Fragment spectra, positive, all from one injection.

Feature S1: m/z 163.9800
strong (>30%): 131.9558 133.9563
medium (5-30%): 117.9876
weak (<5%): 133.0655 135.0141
Reads as inorganic or metal-containing ion. This scan alone may not settle the call. (p = 0.78). Retention 16.3 min.

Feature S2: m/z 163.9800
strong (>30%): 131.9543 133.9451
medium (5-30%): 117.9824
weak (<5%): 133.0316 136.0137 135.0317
Reads as iron adduct ion (FeC6H6NO+). This scan alone may not settle the call. (p = 0.89). Retention 16.3 min.

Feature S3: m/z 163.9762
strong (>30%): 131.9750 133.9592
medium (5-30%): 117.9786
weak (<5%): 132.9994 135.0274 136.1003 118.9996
Reads as inorganic or metal-containing ion. This scan alone may not settle the call. (p = 0.75). Retention 16.3 min.

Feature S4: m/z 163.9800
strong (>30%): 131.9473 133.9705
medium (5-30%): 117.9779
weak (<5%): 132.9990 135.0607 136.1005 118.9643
Reads as inorganic or metal-containing ion. This scan alone may not settle the call. (p = 0.78). Retention 16.3 min.

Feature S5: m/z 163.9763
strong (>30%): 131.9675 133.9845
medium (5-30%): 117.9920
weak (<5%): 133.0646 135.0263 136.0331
Reads as inorganic or metal-containing ion. This scan alone may not settle the call. (p = 0.66). Retention 16.3 min.

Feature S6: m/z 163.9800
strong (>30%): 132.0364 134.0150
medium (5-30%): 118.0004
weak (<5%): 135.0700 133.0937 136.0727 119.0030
Reads as iron adduct ion (FeC6H6NO+). This scan alone may not settle the call. (p = 0.89). Retention 16.4 min.

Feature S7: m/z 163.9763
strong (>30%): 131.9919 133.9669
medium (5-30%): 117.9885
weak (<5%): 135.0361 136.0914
Reads as inorganic or metal-containing ion. This scan alone may not settle the call. (p = 0.77). Retention 16.4 min.

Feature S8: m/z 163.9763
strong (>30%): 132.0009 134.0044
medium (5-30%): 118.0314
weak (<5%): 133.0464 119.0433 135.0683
Reads as inorganic or metal-containing ion. This scan alone may not settle the call. (p = 0.74). Retention 16.4 min.

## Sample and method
Source: Homo sapiens
Instrument: LTQ Orbitrap Velos (Thermo Scientific)
Study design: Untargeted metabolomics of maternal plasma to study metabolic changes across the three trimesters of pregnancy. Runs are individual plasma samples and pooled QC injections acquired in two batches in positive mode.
Material: maternal plasma
Study: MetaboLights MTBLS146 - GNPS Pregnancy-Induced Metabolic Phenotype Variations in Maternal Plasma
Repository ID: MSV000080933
